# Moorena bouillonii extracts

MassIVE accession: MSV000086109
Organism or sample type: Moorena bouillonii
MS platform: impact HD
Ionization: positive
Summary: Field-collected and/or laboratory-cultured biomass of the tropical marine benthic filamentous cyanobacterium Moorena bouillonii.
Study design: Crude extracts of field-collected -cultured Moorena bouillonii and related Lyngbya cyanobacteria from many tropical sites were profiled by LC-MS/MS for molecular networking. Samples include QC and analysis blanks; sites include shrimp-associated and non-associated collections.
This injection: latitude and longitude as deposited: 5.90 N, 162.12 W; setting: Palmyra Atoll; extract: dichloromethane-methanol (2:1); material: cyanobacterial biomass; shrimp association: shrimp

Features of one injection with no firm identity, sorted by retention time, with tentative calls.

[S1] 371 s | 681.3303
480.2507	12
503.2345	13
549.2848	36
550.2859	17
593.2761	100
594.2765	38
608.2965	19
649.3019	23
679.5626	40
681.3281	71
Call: Precursor loses CH4O to 649.3019. No formula scored well. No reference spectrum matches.

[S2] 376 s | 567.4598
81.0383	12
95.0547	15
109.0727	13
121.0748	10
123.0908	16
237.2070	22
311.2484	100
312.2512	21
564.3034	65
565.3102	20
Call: No formula scored well. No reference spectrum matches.

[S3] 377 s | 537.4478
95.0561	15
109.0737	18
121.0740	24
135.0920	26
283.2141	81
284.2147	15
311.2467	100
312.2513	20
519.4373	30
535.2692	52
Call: Precursor loses H2O to 519.4373. Small ions: 135.0920 C8H11N2+. No formula scored well. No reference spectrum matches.

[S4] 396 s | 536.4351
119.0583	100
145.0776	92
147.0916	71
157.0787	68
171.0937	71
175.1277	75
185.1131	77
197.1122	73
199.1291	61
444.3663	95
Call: Small ions: 147.0916 C9H11N2+. No formula scored well. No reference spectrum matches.

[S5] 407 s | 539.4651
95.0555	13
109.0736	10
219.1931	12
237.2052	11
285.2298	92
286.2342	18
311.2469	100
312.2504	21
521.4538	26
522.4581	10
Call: Precursor loses H2O to 521.4538. No formula scored well. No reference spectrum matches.

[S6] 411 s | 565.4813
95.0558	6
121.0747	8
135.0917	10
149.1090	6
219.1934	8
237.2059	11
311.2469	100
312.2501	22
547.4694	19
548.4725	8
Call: Precursor loses H2O to 547.4694. Small ions: 135.0917 C8H11N2+. No formula scored well. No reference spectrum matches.

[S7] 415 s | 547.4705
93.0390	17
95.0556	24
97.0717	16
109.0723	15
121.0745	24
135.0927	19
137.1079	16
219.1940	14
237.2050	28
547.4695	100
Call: Small ions: 137.1079 C8H13N2+. No formula scored well. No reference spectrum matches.

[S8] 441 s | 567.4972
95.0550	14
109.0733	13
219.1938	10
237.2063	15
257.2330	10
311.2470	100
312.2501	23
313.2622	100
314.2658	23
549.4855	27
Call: Precursor loses H2O to 549.4855. No formula scored well. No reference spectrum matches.

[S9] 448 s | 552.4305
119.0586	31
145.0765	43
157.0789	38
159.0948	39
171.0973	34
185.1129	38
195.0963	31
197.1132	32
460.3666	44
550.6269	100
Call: Small ions: 145.0765 C9H9N2+. No formula scored well. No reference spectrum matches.

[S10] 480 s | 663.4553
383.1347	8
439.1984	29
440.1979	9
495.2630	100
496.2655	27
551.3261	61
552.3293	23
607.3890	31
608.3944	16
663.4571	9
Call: The ion is C42H64O4P+. A better scan would help confirm this.

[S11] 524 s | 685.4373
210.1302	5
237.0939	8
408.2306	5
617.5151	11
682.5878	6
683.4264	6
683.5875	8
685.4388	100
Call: Best ion formula, uncertain: C42H63NaO4P+. Another ion of the same compound would help confirm this.

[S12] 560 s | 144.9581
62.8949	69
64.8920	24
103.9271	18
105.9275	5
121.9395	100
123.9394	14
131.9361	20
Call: Reads as inorganic or metal-containing ion.

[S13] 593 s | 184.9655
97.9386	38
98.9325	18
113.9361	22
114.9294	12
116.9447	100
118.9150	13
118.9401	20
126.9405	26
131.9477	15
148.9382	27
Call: Reads as inorganic or metal-containing ion.
